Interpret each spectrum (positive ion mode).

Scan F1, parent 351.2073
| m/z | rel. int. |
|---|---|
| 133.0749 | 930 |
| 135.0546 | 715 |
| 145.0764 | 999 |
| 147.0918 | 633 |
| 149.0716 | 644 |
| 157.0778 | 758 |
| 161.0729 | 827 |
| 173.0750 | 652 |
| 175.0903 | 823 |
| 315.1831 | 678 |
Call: No annotation. Retention 2.0 min.

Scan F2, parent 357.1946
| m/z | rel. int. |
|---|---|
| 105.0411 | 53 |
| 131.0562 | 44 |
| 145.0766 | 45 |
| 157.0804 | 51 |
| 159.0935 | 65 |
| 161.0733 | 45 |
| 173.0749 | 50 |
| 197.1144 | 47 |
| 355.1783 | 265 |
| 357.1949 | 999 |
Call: Formula candidates: C17H30N2O4P+ (48% of fragment height). Retention 2.2 min.

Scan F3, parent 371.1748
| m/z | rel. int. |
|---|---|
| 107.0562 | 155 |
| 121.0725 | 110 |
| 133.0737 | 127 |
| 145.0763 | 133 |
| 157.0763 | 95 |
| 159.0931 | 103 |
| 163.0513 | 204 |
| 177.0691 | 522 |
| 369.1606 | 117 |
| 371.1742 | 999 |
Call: Unknown. Retention 2.1 min.

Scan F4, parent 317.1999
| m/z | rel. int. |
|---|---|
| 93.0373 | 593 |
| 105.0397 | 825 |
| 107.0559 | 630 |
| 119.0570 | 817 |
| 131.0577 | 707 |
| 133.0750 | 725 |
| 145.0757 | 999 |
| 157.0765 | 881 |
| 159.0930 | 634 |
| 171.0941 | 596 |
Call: Not annotated. Retention 2.3 min.

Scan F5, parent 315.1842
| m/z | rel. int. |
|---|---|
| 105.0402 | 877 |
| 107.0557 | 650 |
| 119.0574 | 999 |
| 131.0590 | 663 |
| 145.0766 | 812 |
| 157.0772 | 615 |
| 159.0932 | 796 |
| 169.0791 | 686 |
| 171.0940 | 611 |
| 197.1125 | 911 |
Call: Not annotated. Retention 1.8 min.

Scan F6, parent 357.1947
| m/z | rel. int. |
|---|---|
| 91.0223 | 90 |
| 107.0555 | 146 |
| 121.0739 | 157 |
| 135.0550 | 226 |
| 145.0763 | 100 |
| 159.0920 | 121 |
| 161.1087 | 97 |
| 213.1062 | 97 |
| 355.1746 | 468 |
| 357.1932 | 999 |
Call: No annotation. Retention 2.0 min.

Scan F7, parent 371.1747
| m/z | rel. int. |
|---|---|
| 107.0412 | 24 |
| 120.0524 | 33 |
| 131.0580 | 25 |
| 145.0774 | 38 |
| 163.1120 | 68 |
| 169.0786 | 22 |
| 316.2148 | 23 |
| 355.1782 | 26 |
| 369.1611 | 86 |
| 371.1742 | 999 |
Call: Low-mass fragments fit 163.1120 C11H15O+. Retention 2.3 min.

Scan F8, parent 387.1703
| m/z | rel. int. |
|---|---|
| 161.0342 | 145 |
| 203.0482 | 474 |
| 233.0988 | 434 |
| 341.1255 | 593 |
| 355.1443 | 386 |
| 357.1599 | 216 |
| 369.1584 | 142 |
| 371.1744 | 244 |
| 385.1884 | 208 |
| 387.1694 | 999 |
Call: Mass differences fit H2O to 369.1584, CH2O to 357.1599, CH4O to 355.1443. Retention 2.3 min.

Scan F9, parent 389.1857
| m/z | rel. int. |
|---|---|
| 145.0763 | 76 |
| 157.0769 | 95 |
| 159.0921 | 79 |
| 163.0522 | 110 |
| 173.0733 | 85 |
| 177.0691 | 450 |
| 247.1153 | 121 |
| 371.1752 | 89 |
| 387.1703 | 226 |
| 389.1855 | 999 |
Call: Mass differences fit H2O to 371.1752. Retention 2.4 min.

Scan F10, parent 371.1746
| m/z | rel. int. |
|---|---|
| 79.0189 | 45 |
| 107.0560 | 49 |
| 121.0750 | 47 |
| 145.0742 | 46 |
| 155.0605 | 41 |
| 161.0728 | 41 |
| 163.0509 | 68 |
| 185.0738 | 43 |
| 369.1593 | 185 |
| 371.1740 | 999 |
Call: Unassigned. Retention 1.8 min.

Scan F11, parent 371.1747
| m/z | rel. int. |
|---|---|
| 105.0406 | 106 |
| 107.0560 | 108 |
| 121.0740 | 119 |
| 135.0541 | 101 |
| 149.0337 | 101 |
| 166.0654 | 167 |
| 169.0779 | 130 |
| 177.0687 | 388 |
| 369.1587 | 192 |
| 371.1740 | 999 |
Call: Not annotated. Retention 2.1 min.

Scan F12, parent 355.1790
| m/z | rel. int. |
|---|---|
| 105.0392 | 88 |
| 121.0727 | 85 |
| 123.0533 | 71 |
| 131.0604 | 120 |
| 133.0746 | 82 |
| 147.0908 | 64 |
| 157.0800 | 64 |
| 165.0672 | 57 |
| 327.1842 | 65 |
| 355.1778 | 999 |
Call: Mass differences fit CO to 327.1842. Retention 2.1 min.

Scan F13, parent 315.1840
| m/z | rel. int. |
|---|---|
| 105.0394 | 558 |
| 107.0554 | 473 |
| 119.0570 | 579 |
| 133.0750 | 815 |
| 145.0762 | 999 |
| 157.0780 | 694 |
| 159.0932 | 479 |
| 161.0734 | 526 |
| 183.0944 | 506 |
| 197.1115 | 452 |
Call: No confident match or formula. Retention 2.1 min.

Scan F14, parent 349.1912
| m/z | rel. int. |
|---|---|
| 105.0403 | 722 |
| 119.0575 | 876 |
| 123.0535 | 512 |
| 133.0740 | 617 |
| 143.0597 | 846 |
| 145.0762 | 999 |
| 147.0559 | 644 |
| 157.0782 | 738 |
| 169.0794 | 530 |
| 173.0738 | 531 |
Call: Not annotated. Retention 2.3 min.

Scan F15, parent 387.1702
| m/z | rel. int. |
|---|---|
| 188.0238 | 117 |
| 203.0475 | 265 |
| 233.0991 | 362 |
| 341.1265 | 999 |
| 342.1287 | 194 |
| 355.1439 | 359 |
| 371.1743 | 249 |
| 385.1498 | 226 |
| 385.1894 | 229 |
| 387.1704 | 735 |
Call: Mass differences fit CH4O to 355.1439, C2H6O to 341.1265. Formula candidates: C16H27N4O5S+ (54% of fragment height). Retention 2.2 min.

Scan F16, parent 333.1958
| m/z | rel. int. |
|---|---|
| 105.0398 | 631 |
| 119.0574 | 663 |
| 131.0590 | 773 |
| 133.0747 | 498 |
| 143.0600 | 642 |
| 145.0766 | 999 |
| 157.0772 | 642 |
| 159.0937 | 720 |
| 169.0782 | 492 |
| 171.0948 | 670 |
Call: Low-mass fragments fit 143.0600 C9H7N2+. Retention 2.1 min.

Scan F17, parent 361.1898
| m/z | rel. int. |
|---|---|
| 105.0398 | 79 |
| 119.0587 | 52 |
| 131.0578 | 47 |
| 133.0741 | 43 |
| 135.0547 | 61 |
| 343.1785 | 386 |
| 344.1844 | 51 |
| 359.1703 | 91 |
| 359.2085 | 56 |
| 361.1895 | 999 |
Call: Best ion formula, uncertain: C21H26N2NaO2+. (p = 0.51). Retention 1.7 min.
Peak assignments: m/z 119.0587 C5H8N2Na+ | m/z 133.0741 C6H10N2Na+ | m/z 135.0547 C7H7N2O+ | m/z 343.1785 C21H24N2NaO+ (H2O lost) | m/z 361.1895 C21H26N2NaO2+ (precursor)

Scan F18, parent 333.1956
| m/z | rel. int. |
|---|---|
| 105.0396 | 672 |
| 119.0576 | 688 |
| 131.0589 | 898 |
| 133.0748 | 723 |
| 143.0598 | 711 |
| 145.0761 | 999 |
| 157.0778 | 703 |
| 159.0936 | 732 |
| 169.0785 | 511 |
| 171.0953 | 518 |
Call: Low-mass fragments fit 143.0598 C9H7N2+. Retention 2.0 min.

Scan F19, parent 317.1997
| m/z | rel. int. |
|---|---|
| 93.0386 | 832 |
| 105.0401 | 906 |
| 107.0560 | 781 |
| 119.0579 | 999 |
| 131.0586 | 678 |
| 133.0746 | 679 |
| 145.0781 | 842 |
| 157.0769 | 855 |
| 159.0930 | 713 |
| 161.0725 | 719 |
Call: Unknown. Retention 2.2 min.

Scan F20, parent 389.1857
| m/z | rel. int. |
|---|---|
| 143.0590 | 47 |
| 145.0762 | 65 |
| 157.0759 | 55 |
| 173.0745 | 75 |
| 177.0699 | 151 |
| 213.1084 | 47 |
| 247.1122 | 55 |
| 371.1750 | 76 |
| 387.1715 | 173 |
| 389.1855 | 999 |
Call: Mass differences fit H2O to 371.1750. Retention 2.3 min.

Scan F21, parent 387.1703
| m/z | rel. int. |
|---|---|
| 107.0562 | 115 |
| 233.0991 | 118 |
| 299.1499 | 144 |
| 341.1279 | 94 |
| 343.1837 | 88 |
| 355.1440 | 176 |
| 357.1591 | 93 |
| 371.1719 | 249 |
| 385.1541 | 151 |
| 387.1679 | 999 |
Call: Mass differences fit CH2O to 357.1591, CH4O to 355.1440, C2H6O to 341.1279. Retention 1.7 min.

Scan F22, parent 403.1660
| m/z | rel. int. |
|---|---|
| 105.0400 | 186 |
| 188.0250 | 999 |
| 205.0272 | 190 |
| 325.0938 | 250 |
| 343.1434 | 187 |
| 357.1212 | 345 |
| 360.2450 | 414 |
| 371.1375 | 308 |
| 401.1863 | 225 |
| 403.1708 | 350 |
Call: Mass differences fit C2H4O2 to 343.1434. Retention 1.9 min.

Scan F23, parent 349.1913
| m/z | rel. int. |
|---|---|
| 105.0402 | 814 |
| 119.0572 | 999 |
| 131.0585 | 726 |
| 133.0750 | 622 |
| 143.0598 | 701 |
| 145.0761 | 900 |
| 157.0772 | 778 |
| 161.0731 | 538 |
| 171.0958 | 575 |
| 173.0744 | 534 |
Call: Low-mass fragments fit 143.0598 C9H7N2+. Retention 2.4 min.

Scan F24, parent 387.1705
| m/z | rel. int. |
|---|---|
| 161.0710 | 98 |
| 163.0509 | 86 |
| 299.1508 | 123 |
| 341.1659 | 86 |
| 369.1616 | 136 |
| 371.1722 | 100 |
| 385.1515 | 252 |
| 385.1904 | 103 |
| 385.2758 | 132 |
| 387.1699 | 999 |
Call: Best ion formula, uncertain: C24H23N2O3+. This scan alone may not settle the call. Retention 1.7 min.

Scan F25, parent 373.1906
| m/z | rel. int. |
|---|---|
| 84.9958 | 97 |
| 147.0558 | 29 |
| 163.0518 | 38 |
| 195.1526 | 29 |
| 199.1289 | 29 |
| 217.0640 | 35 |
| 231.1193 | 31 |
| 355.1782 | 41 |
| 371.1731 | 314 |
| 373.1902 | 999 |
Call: Mass differences fit H2O to 355.1782. Retention 2.0 min.

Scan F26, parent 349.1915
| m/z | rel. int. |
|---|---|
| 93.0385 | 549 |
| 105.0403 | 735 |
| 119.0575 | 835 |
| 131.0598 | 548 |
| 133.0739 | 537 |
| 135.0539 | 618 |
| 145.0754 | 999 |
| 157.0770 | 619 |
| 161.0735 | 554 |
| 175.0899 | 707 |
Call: No annotation. Retention 1.9 min.

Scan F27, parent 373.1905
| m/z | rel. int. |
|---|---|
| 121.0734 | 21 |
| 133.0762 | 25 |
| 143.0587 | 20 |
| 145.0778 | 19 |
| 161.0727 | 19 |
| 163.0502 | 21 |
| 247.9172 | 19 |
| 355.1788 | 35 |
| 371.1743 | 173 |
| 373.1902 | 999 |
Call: Mass differences fit H2O to 355.1788. Low-mass fragments fit 133.0762 C8H9N2+. Retention 1.9 min.

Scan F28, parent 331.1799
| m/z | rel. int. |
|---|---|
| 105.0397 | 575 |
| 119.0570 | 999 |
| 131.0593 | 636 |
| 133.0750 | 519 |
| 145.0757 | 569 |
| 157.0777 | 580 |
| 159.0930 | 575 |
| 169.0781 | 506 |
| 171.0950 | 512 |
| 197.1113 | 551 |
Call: No annotation. Retention 2.3 min.

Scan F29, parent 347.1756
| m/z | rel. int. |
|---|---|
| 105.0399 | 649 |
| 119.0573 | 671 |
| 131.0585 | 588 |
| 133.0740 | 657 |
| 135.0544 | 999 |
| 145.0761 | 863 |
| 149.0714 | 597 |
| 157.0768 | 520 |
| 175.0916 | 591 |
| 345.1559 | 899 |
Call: Unassigned. Retention 1.9 min.

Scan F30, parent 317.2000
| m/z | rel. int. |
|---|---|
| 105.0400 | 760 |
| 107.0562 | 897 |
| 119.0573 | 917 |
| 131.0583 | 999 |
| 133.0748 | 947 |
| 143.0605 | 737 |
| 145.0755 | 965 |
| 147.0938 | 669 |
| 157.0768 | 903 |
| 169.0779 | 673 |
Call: Low-mass fragments fit 143.0605 C9H7N2+. Retention 2.3 min.

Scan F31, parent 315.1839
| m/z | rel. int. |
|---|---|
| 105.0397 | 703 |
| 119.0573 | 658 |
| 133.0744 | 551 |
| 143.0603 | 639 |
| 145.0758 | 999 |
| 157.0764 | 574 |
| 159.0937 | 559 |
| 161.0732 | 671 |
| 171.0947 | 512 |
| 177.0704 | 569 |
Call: Low-mass fragments fit 143.0603 C9H7N2+. Retention 2.2 min.

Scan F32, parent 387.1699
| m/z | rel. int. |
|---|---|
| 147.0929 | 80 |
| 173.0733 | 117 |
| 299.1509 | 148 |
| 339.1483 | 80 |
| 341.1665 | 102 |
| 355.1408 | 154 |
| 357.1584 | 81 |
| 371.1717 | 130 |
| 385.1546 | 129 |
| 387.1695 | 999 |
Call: Best ion formula, uncertain: C24H23N2O3+. This scan alone may not settle the call. Retention 1.7 min.

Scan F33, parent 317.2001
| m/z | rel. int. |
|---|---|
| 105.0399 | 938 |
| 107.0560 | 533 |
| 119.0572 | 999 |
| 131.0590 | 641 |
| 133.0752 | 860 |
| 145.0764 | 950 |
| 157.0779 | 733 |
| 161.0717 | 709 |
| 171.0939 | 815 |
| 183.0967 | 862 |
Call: Unassigned. Retention 2.1 min.

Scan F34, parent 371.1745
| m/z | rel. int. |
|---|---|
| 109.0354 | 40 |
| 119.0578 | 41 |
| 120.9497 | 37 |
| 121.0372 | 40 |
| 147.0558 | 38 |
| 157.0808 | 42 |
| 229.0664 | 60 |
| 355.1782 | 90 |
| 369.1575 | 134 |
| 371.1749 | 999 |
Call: Not annotated. Retention 2.2 min.

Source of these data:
Species: Sarcophyton glaucum
Instrument: maXis
Method: C18 reverse phase, ESI positive, maXis
Genotype: clade D
Material: soft coral tissue, dried
Extract: dichloromethane-methanol (1:1)
Latitude and longitude as deposited: 7.54 N, 134.47 E
Title: Sarcophyton coral samples from Palau
MassIVE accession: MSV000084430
